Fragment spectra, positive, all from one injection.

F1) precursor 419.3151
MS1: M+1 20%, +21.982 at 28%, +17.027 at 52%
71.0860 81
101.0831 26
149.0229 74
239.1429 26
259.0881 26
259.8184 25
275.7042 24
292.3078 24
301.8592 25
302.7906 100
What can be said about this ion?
Ion formula probably C26H43O4+. Some main peaks are unassigned, so the spectrum may be mixed. tR 16.3 min. Energy setting: 30.

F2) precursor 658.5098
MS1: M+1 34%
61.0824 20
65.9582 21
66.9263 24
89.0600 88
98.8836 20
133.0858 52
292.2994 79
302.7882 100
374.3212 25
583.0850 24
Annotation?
No formula scored well. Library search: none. tR 16.2 min. Energy setting: 30.

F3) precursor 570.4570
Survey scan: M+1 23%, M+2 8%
77.9260 23
88.0449 20
89.0600 100 C4H9O2+
123.1498 21
133.0858 64 C6H13O3+
145.1417 22
177.1119 33 C8H17O4+
302.7979 69
320.1798 21
358.8676 20
Best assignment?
Ion formula probably C29H64NO9+. tR 16.2 min. Energy setting: 30.

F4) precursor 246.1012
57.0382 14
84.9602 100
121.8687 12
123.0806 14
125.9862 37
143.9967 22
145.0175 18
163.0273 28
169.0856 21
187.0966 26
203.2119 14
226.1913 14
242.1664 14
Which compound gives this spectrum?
Reads as calcium adduct ion (CaC9H20NO4+). The spectrum may be mixed. tR 16.2 min. Energy setting: 30.

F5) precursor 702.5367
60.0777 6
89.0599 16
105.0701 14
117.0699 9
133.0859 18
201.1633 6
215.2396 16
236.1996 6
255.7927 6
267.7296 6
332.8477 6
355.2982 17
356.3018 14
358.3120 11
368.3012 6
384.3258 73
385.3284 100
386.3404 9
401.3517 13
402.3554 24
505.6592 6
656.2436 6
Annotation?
No formula scored well. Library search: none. The spectrum may be mixed. tR 16.3 min. Energy setting: 30.

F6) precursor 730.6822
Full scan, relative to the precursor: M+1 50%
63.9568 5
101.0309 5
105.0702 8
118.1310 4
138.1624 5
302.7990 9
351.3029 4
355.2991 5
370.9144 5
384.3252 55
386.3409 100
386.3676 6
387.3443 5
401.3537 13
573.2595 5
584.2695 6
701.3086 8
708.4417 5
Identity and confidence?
Formula candidates: C44H93NO4P+ (score 0.41, explains 41%). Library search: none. tR 16.2 min. Energy setting: 30.

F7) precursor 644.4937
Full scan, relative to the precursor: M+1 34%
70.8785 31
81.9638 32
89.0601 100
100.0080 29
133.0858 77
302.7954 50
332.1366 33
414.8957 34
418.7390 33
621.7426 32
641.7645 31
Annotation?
Ion formula probably C32H70NO11+. Some main peaks are unassigned, so the spectrum may be mixed. tR 16.2 min. Energy setting: 30.

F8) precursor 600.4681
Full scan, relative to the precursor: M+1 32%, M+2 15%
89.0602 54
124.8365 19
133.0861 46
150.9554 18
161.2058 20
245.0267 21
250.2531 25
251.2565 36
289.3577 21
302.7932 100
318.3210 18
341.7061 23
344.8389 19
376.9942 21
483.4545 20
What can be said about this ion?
Ion formula probably C30H66NO10+. Some main peaks are unassigned, so the spectrum may be mixed. tR 16.2 min. Energy setting: 30.

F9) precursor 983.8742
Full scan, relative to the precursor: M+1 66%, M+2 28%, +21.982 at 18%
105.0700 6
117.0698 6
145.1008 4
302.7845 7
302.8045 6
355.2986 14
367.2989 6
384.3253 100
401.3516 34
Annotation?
No formula scored well. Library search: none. tR 16.3 min. Energy setting: 30.

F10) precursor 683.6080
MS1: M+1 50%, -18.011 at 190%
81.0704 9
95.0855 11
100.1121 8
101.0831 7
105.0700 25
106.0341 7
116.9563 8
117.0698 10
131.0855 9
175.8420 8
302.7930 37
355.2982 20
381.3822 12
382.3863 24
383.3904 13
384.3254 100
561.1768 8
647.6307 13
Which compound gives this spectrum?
No formula scored well. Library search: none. tR 16.3 min. Energy setting: 30.

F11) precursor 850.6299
172.9201 4
174.9695 4
184.0731 100 C5H15NO4P+
215.7603 5
302.7818 4
302.7982 4
348.9555 5
476.5381 5
514.1589 5
709.6102 5
Annotation?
Ion formula probably C49H89NO8P+. The spectrum may be mixed. tR 16.2 min. Energy setting: 30.

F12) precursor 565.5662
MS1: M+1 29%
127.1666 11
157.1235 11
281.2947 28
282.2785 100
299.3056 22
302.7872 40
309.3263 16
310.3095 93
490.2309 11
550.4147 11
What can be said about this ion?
Composition C36H73N2O2+; not identified further. A better scan would help confirm this. tR 16.2 min. Energy setting: 30.

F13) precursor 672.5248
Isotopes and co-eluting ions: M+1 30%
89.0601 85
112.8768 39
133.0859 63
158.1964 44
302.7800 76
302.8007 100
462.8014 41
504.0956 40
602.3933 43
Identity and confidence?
Ion formula probably C34H74NO11+. Some main peaks are unassigned, so the spectrum may be mixed. tR 16.3 min. Energy setting: 30.

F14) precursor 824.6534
95.0855 9 C7H11+
119.0855 9 C9H11+
184.0730 100 C5H15NO4P+
203.1787 7
213.2668 38
255.8586 8
302.7906 8
397.3666 19
723.3435 7
Identity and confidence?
Ion C48H91NO7P+, likely [M+H]+ of C48H90NO7P; structure open. A better scan would help confirm this. The spectrum may be mixed. tR 16.3 min. Energy setting: 30.

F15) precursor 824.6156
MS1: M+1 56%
95.0857 12 C7H11+
184.0731 100 C5H15NO4P+
211.0897 8
286.3525 9
397.3641 10
671.8109 8
Annotation?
Composition C47H87NO8P+; not identified further. Class: Glycerophospholipids. A better scan would help confirm this. tR 16.3 min. Energy setting: 30.

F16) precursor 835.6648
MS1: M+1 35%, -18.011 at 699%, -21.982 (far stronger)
63.8987 17
80.9783 17
86.0972 15 C5H12N+
98.9851 16
114.8874 17
117.9692 18 C2HNO3P+
132.9640 18
146.9813 36
233.7483 17
302.7870 60
343.2769 18
414.0497 18
440.1909 19
652.5974 100
What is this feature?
Likely the lipid SM 42:2;O2 (C47H93N2O6P, [M+Na]+). A better scan would help confirm this. tR 16.2 min. Energy setting: 30.

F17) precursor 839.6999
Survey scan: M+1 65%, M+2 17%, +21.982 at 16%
86.0968 5 C5H12N+
88.0602 5
118.8709 6
146.9817 7
184.0731 100 C5H15NO4P+
302.7784 12
302.7997 21
349.0104 6
391.0266 6
433.1830 8
701.9385 9
Identity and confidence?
Ion C49H96N2O6P+, likely [M+H]+ of C49H95N2O6P; structure open. A better scan would help confirm this. tR 16.3 min. Energy setting: 30.

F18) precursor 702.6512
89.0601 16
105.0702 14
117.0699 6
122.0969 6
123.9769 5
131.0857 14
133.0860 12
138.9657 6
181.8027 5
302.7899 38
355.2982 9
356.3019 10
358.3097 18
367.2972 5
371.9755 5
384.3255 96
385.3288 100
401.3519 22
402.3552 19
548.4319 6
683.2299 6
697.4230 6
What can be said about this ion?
No formula scored well. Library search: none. The spectrum may be mixed. tR 16.2 min. Energy setting: 30.

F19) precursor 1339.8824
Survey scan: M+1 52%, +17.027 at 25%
100.9517 22
111.1034 23
138.0548 96 C7H8NO2+
149.8707 23
168.0654 90 C8H10NO3+
199.9434 23
204.0864 50 C8H14NO5+
216.8019 27
264.2683 100 C18H34N+
302.7851 69
383.3533 23 C24H47O3+
441.8011 24
685.5554 25
701.1083 33
1072.3240 25
1207.5699 26
What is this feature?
Ion formula probably C68H127N2O23+. A better scan would help confirm this. tR 16.3 min. Energy setting: 30.
Ranked candidates for C68H126N2O23 [M+H]+: Gb4Cer d18:1/24:0, CCCCCCCCCCCCCC=CC(O)C(COC1OC(CO)C(OC2OC(CO)C(OC3OC(CO)C(O)C(OC4OC(CO)C(O)C(O)C4NC(C)=O)C3O)C(O)C2O)C(O)C1O)NC(=O)CCCCCCCCCCCCCCCCCCCCCCC (0.24) | GA1 d18:1/24:0, CCCCCCCCCCCCCC=CC(O)C(COC1OC(CO)C(OC2OC(CO)C(OC3OC(CO)C(O)C(OC4OC(CO)C(O)C(O)C4O)C3NC(C)=O)C(O)C2O)C(O)C1O)NC(=O)CCCCCCCCCCCCCCCCCCCCCCC (0.06) | iGb4Cer d18:1/24:0, CCCCCCCCCCCCCC=CC(O)C(COC1OC(CO)C(OC2OC(CO)C(O)C(OC3OC(CO)C(O)C(OC4OC(CO)C(O)C(O)C4NC(C)=O)C3O)C2O)C(O)C1O)NC(=O)CCCCCCCCCCCCCCCCCCCCCCC (0.05) | not listed (0.65)

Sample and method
MS platform: Thermo Q Exactive HF-X Orbitrap
Study design: Hep3B liver cells expressing wild type or I148M mutant PNPLA3 were grown with or without oleic acid to study effects on the cellular lipidome. The design crosses genotype with oleic acid supplementation, with three biological replicates and technical injections each.
Run type: pooled QC
Method: data-dependent MS2, positive mode
Run details: material: Hep3B Cells; chromatography: Reversed phase; Thermo Accucore C30 (150 x 2.1mm,2.6um)
Data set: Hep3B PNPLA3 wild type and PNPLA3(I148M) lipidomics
